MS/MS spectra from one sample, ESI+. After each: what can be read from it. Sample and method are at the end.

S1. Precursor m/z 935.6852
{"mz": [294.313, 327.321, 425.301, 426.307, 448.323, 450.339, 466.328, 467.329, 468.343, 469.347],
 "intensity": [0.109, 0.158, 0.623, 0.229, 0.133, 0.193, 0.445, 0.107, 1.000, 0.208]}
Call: A weak lead: LPE O-18:0, C23H50NO6P, [2M+H]+. This ion alone may not settle the call. (p = 0.61). Elutes at 6.7 min.

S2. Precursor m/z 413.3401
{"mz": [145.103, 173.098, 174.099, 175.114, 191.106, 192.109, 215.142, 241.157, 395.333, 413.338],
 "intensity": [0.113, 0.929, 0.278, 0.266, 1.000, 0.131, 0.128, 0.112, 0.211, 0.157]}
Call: Tentative composition C28H45O2+. This ion alone may not settle the call. Some main peaks are unassigned, so the spectrum may be mixed. Elutes at 7.9 min.

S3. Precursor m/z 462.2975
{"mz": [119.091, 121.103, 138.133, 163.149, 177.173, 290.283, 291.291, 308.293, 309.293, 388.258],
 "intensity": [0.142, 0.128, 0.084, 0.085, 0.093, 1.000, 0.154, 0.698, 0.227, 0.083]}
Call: Low-mass fragments fit 163.149 C12H19+, 121.103 C9H13+. Elutes at 5.9 min.

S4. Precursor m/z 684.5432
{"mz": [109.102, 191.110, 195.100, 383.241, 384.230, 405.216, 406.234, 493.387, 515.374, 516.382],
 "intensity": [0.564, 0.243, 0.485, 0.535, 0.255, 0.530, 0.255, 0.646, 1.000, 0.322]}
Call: Low-mass fragments fit 109.102 C8H13+. Elutes at 8.9 min.

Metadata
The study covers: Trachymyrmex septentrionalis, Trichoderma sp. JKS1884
Acquired on: maXis
Time: day 0
Extract: dichloromethane:methanol 2:1
Treatment: Trichoderma sp. JKS1884
Material: ants
Project: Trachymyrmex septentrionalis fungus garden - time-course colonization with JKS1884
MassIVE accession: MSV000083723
